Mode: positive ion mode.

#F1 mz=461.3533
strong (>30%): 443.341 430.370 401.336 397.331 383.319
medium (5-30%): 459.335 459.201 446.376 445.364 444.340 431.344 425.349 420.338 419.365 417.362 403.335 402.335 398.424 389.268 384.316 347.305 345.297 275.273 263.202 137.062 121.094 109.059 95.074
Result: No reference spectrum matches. No confident formula. Losses from the precursor: H2O to 443.341, CH2O to 431.344, CO2 to 417.362. It comes off at 1560 s.

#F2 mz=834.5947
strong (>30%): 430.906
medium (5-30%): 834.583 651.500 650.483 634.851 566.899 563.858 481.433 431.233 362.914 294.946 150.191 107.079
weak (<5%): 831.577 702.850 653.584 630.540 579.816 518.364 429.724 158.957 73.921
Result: Ion formula probably C46H86NNaO8P+. This ion alone may not settle the call. Some main peaks are unassigned, so the spectrum may be mixed. It comes off at 1748 s.

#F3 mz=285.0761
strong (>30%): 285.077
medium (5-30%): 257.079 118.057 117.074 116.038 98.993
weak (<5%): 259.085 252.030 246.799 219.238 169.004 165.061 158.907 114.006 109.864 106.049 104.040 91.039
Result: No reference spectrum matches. No confident formula. By mass alone: 106.049 C3H8NO3+. It comes off at 1759 s.

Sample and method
Sample origin: Homo sapiens
Instrument: micrOTOF-Q II
Material: blood
Extract: acetonitrile-methanol (1:1)
Method: reverse phase C18, ESI positive, micrOTOF-Q II
Clinical group: COVID-19 (SARS-CoV-2), hospitalized
Dataset: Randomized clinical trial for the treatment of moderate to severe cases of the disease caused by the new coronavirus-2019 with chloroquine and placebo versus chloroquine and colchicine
Keywords: SARS-CoV-2, Covid-19, chloroquine, colchicine, CoronaMassKB
